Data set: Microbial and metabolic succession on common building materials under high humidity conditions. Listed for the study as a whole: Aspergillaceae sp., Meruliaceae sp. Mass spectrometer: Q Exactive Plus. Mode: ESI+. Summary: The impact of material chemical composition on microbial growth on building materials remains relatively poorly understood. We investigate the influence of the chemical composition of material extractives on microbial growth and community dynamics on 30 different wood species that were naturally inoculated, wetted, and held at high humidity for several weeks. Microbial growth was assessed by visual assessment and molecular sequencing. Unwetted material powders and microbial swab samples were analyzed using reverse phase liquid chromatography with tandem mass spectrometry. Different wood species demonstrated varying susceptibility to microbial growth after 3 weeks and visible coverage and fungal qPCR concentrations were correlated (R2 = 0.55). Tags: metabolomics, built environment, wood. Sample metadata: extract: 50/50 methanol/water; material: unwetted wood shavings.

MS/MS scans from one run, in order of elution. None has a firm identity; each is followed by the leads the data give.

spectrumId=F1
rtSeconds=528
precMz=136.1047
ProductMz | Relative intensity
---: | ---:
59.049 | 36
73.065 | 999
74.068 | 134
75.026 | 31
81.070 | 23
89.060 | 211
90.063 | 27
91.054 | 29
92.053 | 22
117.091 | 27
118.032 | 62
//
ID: [M+H]+ of C6H14O3, probably 2-(2-Ethoxyethoxy)ethanol, CCOCCOCCO. What was isolated is the M+1 isotope of that ion. Estimated probability 0.76.

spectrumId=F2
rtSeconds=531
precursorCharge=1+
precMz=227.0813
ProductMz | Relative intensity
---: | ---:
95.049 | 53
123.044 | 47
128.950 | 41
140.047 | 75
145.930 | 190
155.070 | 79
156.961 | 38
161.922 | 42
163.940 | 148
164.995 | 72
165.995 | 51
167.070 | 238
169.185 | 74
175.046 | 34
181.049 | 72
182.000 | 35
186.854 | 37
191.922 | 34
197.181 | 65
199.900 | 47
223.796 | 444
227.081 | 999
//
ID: By mass alone: 95.049 C6H7O+.

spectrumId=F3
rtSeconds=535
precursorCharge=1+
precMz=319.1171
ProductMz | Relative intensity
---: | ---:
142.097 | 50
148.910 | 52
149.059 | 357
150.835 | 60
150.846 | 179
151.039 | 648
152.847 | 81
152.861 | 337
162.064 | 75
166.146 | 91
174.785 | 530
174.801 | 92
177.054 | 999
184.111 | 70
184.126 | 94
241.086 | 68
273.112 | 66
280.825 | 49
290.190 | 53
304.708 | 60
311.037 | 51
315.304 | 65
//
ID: Tentative composition C17H19O6+. This ion alone may not settle the call. Estimated probability 0.87.
Peak assignments: m/z 149.059 C9H9O2+; m/z 151.039 C8H7O3+; m/z 177.054 C10H9O3+; m/z 241.086 C15H13O3+; m/z 273.112 C16H17O4+
